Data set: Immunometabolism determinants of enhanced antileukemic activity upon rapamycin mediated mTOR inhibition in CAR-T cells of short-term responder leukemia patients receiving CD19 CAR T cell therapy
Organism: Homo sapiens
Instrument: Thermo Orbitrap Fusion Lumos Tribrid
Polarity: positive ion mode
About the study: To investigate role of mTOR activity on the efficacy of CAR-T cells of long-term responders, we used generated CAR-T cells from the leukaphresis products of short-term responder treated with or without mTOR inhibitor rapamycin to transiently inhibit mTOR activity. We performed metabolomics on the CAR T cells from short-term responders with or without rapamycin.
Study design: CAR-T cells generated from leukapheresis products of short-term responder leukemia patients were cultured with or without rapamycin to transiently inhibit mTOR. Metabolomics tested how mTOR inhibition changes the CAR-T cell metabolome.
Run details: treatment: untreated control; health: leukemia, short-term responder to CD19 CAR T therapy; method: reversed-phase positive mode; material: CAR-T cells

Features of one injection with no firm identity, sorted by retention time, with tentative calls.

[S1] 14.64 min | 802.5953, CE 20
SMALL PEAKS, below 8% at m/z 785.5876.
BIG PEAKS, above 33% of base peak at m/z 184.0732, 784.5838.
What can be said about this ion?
C44H85NO9P+; most likely C44H84NO9P as [M+H]+. No structure assigned. Likely class: Glycerophospholipids.

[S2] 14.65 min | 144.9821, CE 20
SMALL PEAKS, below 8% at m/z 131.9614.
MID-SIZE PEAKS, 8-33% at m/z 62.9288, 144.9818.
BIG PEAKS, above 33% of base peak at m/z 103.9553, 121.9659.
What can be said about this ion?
Likely inorganic or metal-containing ion.

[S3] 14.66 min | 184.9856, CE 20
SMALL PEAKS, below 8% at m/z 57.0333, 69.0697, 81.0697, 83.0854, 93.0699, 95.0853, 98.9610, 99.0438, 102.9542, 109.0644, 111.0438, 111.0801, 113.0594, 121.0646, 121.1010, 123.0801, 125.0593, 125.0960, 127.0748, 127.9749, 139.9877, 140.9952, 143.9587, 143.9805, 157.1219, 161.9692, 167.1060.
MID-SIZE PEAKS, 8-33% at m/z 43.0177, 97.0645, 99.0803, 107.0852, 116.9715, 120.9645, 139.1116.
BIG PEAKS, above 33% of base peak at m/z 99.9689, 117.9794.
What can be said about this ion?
Likely inorganic or metal-containing ion. This scan alone may not settle the call.

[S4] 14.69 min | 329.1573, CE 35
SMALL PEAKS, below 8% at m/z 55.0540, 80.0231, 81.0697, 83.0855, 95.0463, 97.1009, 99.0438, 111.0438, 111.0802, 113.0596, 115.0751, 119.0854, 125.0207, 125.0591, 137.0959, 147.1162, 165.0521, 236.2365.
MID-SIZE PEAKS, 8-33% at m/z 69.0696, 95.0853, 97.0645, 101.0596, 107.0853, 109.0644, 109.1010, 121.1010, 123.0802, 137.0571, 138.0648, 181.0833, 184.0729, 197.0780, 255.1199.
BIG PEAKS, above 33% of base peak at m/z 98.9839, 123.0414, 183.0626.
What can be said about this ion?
C14H26NaO7+; most likely C14H26O7 as [M+Na]+. No structure assigned. This scan alone may not settle the call.

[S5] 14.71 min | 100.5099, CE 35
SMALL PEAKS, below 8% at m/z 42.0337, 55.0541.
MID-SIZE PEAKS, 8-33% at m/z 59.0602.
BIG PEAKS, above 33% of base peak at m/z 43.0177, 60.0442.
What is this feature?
Unknown.

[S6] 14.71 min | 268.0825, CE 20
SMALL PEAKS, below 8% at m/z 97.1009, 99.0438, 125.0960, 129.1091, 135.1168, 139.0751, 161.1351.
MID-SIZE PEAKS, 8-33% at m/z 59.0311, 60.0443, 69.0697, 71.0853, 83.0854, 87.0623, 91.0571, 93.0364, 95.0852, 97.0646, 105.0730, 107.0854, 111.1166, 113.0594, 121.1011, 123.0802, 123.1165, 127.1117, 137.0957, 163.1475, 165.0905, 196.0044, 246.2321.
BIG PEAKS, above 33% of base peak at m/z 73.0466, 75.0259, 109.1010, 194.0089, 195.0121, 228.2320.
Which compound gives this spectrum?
By mass alone: 123.1165 C9H15+, 123.0802 C8H11O+, 109.1010 C8H13+.

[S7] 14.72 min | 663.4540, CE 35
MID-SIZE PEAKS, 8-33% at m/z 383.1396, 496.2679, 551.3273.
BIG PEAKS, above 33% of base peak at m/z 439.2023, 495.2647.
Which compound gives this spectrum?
Likely Tris(2,4-di-tert-butylphenyl)phosphate, CC(C)(C)c1ccc(OP(=O)(Oc2ccc(C(C)(C)C)cc2C(C)(C)C)Oc2ccc(C(C)(C)C)cc2C(C)(C)C)c(C(C)(C)C)c1 (C42H63O4P, [M+H]+). Likely class: Organic phosphoric acids and derivatives.
Candidates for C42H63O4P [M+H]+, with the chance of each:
0.82 Tris(2,4-di-tert-butylphenyl)phosphate, CC(C)(C)c1ccc(OP(=O)(Oc2ccc(C(C)(C)C)cc2C(C)(C)C)Oc2ccc(C(C)(C)C)cc2C(C)(C)C)c(C(C)(C)C)c1
0.18 something else

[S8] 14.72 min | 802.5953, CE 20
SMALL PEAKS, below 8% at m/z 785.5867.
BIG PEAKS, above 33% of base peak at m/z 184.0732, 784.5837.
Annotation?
C44H85NO9P+; most likely C44H84NO9P as [M+H]+. No structure assigned. Likely class: Glycerophospholipids.

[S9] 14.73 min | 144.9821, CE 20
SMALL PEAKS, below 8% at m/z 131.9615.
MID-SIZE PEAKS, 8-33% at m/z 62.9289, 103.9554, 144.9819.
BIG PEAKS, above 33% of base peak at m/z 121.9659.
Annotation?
Likely inorganic or metal-containing ion.

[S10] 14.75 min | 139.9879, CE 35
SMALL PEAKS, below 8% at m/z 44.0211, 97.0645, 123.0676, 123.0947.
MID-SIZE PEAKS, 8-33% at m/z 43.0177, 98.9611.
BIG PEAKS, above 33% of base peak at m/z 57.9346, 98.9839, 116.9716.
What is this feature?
Likely inorganic or metal-containing ion. This scan alone may not settle the call.

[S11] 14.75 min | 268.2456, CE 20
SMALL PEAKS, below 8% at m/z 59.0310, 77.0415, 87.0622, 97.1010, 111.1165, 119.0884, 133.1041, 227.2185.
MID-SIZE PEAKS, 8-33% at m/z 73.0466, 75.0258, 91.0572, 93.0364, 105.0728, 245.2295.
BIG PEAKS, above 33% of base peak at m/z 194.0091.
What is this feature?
No annotation. The spectrum may be mixed.

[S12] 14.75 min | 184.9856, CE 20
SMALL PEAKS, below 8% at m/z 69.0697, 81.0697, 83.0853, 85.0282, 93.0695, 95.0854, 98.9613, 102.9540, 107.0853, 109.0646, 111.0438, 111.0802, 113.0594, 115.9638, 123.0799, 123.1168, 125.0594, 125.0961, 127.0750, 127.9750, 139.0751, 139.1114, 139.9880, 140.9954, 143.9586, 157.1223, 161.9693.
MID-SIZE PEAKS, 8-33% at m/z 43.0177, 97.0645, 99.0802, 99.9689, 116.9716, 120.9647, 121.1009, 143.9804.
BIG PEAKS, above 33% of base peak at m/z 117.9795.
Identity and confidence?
Likely inorganic or metal-containing ion. This scan alone may not settle the call.

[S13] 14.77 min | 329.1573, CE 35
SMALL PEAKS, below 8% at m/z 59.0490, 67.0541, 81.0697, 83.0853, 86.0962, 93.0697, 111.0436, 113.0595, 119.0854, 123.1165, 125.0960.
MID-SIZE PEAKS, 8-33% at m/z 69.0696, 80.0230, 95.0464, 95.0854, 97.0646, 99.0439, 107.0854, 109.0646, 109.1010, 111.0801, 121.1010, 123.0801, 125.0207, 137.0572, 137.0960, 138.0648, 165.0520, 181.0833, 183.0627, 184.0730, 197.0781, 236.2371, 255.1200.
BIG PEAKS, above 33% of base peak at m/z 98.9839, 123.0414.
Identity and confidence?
C14H26NaO7+; most likely C14H26O7 as [M+Na]+. No structure assigned. This scan alone may not settle the call.

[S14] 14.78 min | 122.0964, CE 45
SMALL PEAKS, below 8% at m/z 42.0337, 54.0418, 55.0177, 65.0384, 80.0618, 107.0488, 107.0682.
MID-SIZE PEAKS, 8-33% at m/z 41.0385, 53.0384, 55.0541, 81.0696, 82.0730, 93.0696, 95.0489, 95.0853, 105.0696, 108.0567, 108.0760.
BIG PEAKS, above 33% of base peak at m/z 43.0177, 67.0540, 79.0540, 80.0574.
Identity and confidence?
Tentative composition C8H12N+. Much of the strong signal is not assigned to this ion.

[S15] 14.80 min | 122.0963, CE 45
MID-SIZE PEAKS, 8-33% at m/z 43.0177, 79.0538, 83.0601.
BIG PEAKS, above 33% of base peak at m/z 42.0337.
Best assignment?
C8H12N+; most likely C8H11N as [M+H]+. No structure assigned.
Candidates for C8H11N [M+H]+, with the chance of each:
0.11 2,4,6-Trimethylpyridine, Cc1cc(C)nc(C)c1
0.89 something else

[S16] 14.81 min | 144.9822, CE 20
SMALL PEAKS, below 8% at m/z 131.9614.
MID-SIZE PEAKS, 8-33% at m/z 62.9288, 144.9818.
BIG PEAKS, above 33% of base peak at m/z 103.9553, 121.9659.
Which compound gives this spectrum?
Likely inorganic or metal-containing ion.
